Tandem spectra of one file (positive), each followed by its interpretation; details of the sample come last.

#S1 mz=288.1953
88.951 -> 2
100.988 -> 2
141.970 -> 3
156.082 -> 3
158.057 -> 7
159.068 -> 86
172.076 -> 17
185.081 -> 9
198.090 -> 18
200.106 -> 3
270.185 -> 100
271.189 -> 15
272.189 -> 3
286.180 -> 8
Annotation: Ranked ion formulas (unconfirmed): C18H26NO2+, score 0.97. The first would be C18H25NO2 as [M+H]+. Mass differences fit H2O to 270.185. Retention 4.9 min.

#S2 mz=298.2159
130.064 -> 3
145.050 -> 2
158.059 -> 5 = C10H8NO+
159.067 -> 100 = C10H9NO+•
168.080 -> 3
172.075 -> 75 = C11H10NO+
174.084 -> 3
184.075 -> 21 = C12H10NO+
185.083 -> 11 = C12H11NO+•
198.091 -> 5 = C13H12NO+
296.199 -> 4
298.216 -> 85 = C20H28NO+ precursor
Annotation: [M+H]+ of C20H27NO; a weak lead is CCCCCCCCC=CCc1cc(=O)c2ccccc2[nH]1 or something close to it. Retention 6.4 min.
Possible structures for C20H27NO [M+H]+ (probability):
CCCCCCCCC=CCc1cc(=O)c2ccccc2[nH]1, p=0.51
2-[(E)-dec-1-enyl]-1-methylquinolin-4-one, CCCCCCCCC=Cc1cc(=O)c2ccccc2n1C, p=0.06
2-octyl-1-prop-1-enylquinolin-4-one, CC=Cn1c(CCCCCCCC)cc(=O)c2ccccc21, p=0.04
none of these, p=0.39

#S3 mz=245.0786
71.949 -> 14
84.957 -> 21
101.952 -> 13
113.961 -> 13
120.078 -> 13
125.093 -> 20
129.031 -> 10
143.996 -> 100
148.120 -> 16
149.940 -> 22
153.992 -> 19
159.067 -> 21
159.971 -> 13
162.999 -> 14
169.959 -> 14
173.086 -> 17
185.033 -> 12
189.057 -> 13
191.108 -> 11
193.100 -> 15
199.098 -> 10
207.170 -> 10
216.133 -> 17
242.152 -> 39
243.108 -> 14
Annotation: Ion formula probably C12H14NaO4+. Another ion of the same compound would help confirm this. Retention 5.3 min.

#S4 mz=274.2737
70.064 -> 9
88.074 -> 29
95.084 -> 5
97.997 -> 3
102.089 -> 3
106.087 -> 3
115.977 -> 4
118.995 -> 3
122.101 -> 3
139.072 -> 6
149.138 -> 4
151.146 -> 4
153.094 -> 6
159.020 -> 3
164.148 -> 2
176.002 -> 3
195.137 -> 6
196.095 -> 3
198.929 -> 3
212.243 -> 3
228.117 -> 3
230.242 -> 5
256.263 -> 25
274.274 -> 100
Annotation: Composition C16H36NO2+; not identified further. Retention 5.0 min.

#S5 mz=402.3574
72.041 -> 3
95.086 -> 3
104.999 -> 3
109.102 -> 3
115.958 -> 3
125.081 -> 3
141.020 -> 3
163.113 -> 5
179.136 -> 2
185.043 -> 4
196.068 -> 2
205.194 -> 3
205.879 -> 3
219.000 -> 6
220.998 -> 3
223.935 -> 2
237.224 -> 2
250.936 -> 3
252.888 -> 3
261.067 -> 4
269.210 -> 3
278.061 -> 3
283.262 -> 100 = C18H35O2+
284.267 -> 21
289.181 -> 2
293.210 -> 3
296.040 -> 6
297.032 -> 3
298.034 -> 5
316.196 -> 3
321.212 -> 2
328.012 -> 8
330.015 -> 6
353.950 -> 2
374.275 -> 2
Annotation: Ion formula probably C23H48NO4+. Retention 6.7 min.

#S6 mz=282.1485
84.959 -> 7
96.994 -> 3
99.043 -> 4
111.014 -> 5
116.051 -> 4
121.103 -> 3
129.067 -> 3
137.096 -> 4
144.044 -> 18 = C9H6NO+
145.085 -> 4
159.067 -> 14 = C10H9NO+•
162.049 -> 5
163.077 -> 3
171.064 -> 7
184.075 -> 19 = C12H10NO+ (loss of C6H10O)
188.006 -> 3
196.074 -> 72 = C13H10NO+ (loss of C5H10O)
197.081 -> 27
199.095 -> 6
208.073 -> 5
210.087 -> 6
212.067 -> 7
224.070 -> 9 = C14H10NO2+ (loss of C4H10)
225.078 -> 97 = C14H11NO2+•
229.066 -> 3
235.102 -> 3
238.251 -> 4
254.151 -> 4 = C17H20NO+ (loss of CO)
282.148 -> 100 = C18H20NO2+ precursor
Annotation: Ion C18H20NO2+, likely [M+H]+ of C18H19NO2; structure open. Retention 5.7 min.

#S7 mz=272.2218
81.069 -> 9 = C6H9+
95.085 -> 22 = C7H11+
111.079 -> 8 = C7H11O+
121.099 -> 12
135.115 -> 16
142.127 -> 9
145.099 -> 7
150.057 -> 9
151.148 -> 11 = C11H19+
152.939 -> 15
154.972 -> 9
158.960 -> 7
160.987 -> 7
163.038 -> 9
166.161 -> 13
170.154 -> 8 = C10H20NO+
173.920 -> 7
177.912 -> 9
184.075 -> 8
191.178 -> 24 = C14H23+ (loss of CH7NO3)
198.071 -> 9
199.096 -> 8
199.987 -> 8
208.204 -> 31 = C14H26N+ (loss of CH2O2 + H2O)
209.189 -> 27 = C14H25O+ (loss of CH5NO2)
211.161 -> 8
212.093 -> 7
216.096 -> 8
219.172 -> 14
226.216 -> 14 = C14H28NO+ (loss of CH2O2)
236.200 -> 75 = C15H26NO+ (loss of 2 H2O)
251.128 -> 10
254.212 -> 100
255.243 -> 9
256.259 -> 18
259.007 -> 7
Annotation: Composition C15H30NO3+; not identified further. Retention 5.3 min.

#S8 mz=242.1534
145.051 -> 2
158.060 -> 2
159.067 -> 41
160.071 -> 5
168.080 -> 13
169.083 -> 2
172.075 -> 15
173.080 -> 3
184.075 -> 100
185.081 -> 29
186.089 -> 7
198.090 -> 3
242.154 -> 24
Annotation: Ranked ion formulas (unconfirmed): C16H20NO+, score 0.96. The first would be C16H19NO as [M+H]+. Under C16H20NO+: fragment formulas: 184.075 C12H10NO+, 172.075 C11H10NO+, 168.080 C12H10N+. Retention 5.0 min.

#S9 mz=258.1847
130.064 -> 3
158.060 -> 4
159.068 -> 100 = C10H9NO+•
160.072 -> 11
168.080 -> 3
172.076 -> 37 = C11H10NO+ (loss of C6H14)
173.081 -> 6
184.075 -> 17
185.081 -> 6
256.169 -> 6
258.185 -> 91 = C17H24NO+ precursor
Annotation: [M+H]+ of C17H23NO; best candidate, uncertain: 2-n-octyl-4-hydroxyquinoline, CCCCCCCCc1cc(=O)c2ccccc2[nH]1. Retention 5.6 min.
Possible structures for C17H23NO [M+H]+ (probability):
2-n-octyl-4-hydroxyquinoline, CCCCCCCCc1cc(=O)c2ccccc2[nH]1, p=0.63
2-(6-methylheptyl)-1H-quinolin-4-one, CC(C)CCCCCc1cc(=O)c2ccccc2[nH]1, p=0.05
2-(4-methylheptyl)-1H-quinolin-4-one, CCCC(C)CCCc1cc(=O)c2ccccc2[nH]1, p=0.04
none of these, p=0.28

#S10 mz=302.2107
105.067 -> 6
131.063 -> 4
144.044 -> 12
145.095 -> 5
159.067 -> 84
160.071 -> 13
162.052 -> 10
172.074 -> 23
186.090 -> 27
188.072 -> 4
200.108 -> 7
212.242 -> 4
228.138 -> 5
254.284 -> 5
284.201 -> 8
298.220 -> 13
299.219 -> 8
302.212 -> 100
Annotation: Ranked ion formulas (unconfirmed): C19H28NO2+, score 0.92. The first would be C19H27NO2 as [M+H]+. Under C19H28NO2+: assigned ions: 284.201 C19H26NO+, 228.138 C15H18NO+, 186.090 C12H12NO+, 172.074 C11H10NO+, 144.044 C9H6NO+. Retention 6.5 min.

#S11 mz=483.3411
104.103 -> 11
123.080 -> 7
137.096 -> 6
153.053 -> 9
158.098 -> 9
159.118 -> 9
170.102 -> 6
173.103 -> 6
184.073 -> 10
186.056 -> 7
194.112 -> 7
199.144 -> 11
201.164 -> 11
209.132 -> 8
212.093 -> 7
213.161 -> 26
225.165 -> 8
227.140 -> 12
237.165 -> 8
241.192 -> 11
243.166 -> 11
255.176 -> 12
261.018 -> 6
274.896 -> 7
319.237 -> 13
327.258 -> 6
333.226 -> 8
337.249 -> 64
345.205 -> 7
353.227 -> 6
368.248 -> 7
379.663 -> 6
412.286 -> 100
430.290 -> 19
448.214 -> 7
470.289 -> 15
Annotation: Composition C26H47N2O6+; not identified further. This scan alone may not settle the call. Retention 4.6 min.

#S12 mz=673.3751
85.028 -> 1
129.055 -> 1
135.115 -> 1
147.065 -> 1
154.131 -> 2
169.047 -> 2 = C6H10NaO4+
171.138 -> 1
211.129 -> 6 = C10H20NaO3+
212.132 -> 1
315.104 -> 30
333.115 -> 6
357.187 -> 4 = C16H30NaO7+
381.261 -> 40
503.245 -> 11
527.319 -> 18
673.376 -> 100 = C32H58NaO13+ precursor
Annotation: [M+Na]+ of C32H58O13; a weak lead is Rha-Rha-C10-C10, CCCCCCCC(CC(=O)O)OC(=O)CC(CCCCCCC)OC1OC(C)C(O)C(O)C1OC1OC(C)C(O)C(O)C1O or something close to it. Class: Fatty Acyls. Retention 6.7 min.
Possible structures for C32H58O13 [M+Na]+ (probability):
Rha-Rha-C10-C10, CCCCCCCC(CC(=O)O)OC(=O)CC(CCCCCCC)OC1OC(C)C(O)C(O)C1OC1OC(C)C(O)C(O)C1O, p=0.65
CCCCCCCC(CC(=O)O)OC(=O)CC(CCCCCCC)OC1OC(C)C(O)C(OC2OC(C)C(O)C(O)C2O)C1O, p=0.06
CCCCCCCC(CC(=O)O)OC(=O)CC(CCCCCCC)OC1(OC2OC(C)C(O)C(O)C2O)COC(C)C(O)C1O, p=0.05
CCCCCC(C)C(CC(=O)O)OC(=O)CC(OC1OC(C)C(O)C(O)C1OC1OC(C)C(O)C(O)C1O)C(C)CCCCC, p=0.04
none of these, p=0.20

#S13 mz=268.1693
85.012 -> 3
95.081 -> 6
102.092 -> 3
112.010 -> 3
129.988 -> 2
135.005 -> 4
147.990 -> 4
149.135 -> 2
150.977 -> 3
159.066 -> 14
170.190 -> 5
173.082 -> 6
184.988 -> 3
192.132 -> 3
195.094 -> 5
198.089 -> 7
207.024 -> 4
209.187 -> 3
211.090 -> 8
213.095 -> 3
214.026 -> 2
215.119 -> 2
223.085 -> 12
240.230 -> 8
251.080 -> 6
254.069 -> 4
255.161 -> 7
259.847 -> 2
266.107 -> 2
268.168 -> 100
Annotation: Low-mass fragments fit 102.092 C5H12NO+. Retention 5.0 min.

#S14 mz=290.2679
83.050 -> 7 = C5H7O+
88.076 -> 46 = C4H10NO+
112.108 -> 5
118.087 -> 15
130.076 -> 7
135.082 -> 7
145.059 -> 7
160.911 -> 7
184.032 -> 7
242.248 -> 100 = C15H32NO+ (loss of CH4O2)
254.247 -> 8 = C16H32NO+ (loss of 2 H2O)
290.271 -> 32 = C16H36NO3+ precursor
Annotation: Ion formula probably C16H36NO3+. Retention 5.1 min.
Possible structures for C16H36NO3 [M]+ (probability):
dodecyl-hydroxy-bis(2-hydroxyethyl)azanium, CCCCCCCCCCCC[N+](O)(CCO)CCO, p=0.43
none of these, p=0.57

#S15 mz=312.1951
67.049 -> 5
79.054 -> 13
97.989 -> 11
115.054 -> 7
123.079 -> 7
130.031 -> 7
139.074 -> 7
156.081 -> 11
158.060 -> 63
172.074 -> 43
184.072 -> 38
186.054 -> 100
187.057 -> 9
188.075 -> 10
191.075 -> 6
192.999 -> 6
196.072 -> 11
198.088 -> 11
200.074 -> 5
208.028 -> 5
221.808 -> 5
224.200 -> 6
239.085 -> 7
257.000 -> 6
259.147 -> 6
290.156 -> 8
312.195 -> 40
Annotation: Ranked ion formulas (unconfirmed): C20H26NO2+, score 0.79. The first would be C20H25NO2 as [M+H]+. Under C20H26NO2+: main product ions: 259.147 C20H19+, 186.054 C11H8NO2+, 172.074 C11H10NO+, 158.060 C10H8NO+, 139.074 C8H11O2+, 115.054 C9H7+, 79.054 C6H7+. Retention 6.1 min.

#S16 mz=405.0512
87.975 -> 5
97.101 -> 5
125.056 -> 4
129.017 -> 4
151.998 -> 4
163.113 -> 4
175.115 -> 5
185.041 -> 33 = C12H9S+
199.178 -> 3
211.086 -> 4
217.993 -> 4
219.003 -> 40 = C12H8ClS+
221.002 -> 11
233.048 -> 3
242.954 -> 4
250.974 -> 8 = C12H8ClS2+
261.074 -> 12
284.001 -> 4
296.041 -> 16 = C18H13ClS+•
298.039 -> 9
303.873 -> 3
319.197 -> 12
323.226 -> 9
328.014 -> 95 = C18H13ClS2+•
330.011 -> 35
349.147 -> 5
391.119 -> 3
405.054 -> 100 = C24H18ClS2+ precursor
Annotation: Ion C24H18ClS2+, likely [M]+ of C24H18ClS2; structure open. Retention 5.5 min.
Possible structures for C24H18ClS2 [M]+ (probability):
Clc1ccc(Sc2ccc([S+](c3ccccc3)c3ccccc3)cc2)cc1 (in silico), p=0.18
(4-chlorophenyl)-phenyl-(4-phenylsulfanylphenyl)sulfanium, Clc1ccc([S+](c2ccccc2)c2ccc(Sc3ccccc3)cc2)cc1, p=0.08
none of these, p=0.74

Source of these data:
Source: Pseudomonas aeruginosa
MS platform: impact
Run details: medium: SCFM1 with 0.5% porcine gastric mucin; time: 72 h; strain: PAO1
Project: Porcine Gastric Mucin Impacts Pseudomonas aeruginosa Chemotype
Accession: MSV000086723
